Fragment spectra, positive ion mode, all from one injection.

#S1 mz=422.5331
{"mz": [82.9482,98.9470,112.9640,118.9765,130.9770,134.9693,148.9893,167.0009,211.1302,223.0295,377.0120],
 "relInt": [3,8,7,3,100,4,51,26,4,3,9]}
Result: Reads as inorganic or metal-containing ion. Estimated probability 0.80. Elutes at 0.1 min.

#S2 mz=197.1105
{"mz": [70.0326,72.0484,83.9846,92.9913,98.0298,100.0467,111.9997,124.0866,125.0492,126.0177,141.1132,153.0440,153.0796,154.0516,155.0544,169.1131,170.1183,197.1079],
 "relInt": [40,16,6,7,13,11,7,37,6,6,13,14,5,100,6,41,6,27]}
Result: Unassigned. Elutes at 0.2 min.

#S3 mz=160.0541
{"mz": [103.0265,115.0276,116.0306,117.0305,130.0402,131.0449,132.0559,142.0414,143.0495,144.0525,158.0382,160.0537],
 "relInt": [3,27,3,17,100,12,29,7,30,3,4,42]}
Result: No annotation. Elutes at 0.6 min.

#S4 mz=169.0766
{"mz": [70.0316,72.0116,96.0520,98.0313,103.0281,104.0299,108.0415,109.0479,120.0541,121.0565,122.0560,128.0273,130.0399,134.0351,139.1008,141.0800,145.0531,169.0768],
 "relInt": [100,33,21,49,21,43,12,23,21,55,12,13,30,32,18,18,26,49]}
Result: Unknown. Elutes at 0.6 min.

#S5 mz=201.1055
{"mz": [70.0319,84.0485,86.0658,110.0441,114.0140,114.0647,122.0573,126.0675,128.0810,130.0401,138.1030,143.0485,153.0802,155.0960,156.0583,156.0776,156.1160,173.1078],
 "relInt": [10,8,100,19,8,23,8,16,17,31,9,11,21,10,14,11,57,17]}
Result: Small ions: 138.1030 C7H12N3+. Elutes at 0.6 min.

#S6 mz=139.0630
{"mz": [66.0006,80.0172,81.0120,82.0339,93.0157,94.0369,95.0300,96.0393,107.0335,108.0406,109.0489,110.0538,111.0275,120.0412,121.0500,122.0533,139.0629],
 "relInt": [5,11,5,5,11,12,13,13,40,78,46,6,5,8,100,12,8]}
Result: No annotation. Elutes at 0.8 min.

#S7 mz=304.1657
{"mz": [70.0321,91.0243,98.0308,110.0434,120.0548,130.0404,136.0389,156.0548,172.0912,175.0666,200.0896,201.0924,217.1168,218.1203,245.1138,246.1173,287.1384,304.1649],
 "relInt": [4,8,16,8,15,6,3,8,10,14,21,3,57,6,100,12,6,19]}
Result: Probably not a sample metabolite as such: magnesium adduct ion, MgC14H29O3Cl+. Estimated probability 0.91. Elutes at 1.0 min.

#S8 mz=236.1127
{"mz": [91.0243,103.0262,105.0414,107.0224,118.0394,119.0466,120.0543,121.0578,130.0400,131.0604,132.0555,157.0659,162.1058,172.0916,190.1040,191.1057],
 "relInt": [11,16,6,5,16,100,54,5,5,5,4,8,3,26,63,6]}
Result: Small ions: 130.0400 C7H4N3+, 118.0394 C6H4N3+. Elutes at 1.1 min.

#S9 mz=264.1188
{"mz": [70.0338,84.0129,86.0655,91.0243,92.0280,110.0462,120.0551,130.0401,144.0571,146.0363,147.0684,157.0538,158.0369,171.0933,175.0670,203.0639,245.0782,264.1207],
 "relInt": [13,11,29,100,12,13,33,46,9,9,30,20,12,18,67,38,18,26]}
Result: No confident match or formula. Elutes at 1.2 min.

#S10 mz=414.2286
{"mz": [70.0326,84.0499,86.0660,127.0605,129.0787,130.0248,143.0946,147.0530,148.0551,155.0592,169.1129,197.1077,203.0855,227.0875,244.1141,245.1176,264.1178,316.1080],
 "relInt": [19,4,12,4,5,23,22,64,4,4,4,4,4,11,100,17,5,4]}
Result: Probably not a sample metabolite as such: magnesium adduct ion, MgC18H36N3O4S+. Estimated probability 0.63. Elutes at 1.3 min.

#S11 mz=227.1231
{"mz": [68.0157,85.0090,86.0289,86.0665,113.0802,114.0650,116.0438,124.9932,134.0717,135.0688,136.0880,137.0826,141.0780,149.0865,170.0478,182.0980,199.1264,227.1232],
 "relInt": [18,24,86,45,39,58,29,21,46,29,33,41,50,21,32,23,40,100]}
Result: The ion at 114.0650 would be the monomer if this is a proton-bound dimer. Elutes at 1.4 min.

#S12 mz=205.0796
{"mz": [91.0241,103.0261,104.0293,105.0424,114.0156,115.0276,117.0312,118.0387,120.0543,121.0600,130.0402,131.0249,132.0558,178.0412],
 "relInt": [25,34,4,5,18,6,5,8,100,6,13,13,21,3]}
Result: Neutral losses: C3H9NO2 to 114.0156. Elutes at 1.5 min.

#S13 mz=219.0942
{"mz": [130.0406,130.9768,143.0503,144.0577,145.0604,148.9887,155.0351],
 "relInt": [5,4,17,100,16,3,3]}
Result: Reads as inorganic or metal-containing ion. This scan alone may not settle the call. Estimated probability 0.67. Elutes at 1.8 min.

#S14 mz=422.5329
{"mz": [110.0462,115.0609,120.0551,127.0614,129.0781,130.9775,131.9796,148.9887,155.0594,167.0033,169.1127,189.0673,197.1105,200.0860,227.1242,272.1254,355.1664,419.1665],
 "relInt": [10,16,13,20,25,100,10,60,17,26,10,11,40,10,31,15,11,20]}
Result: Reads as inorganic or metal-containing ion. This scan alone may not settle the call. Estimated probability 0.78. Elutes at 2.0 min.

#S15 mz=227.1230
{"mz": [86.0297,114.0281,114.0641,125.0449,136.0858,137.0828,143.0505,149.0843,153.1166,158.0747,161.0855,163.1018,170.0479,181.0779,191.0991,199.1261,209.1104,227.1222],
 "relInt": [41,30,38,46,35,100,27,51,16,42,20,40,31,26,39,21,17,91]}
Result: Unknown. Elutes at 2.0 min.

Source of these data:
Organism or sample type: Staphylococcus sp.
Instrument: impact HD
Material: culture extract of skin isolate
Medium: TSB
Extract: SPE HLB, 100% MeOH elution
Setting: human skin isolate
Study: Human Skin Microbiome Isolates
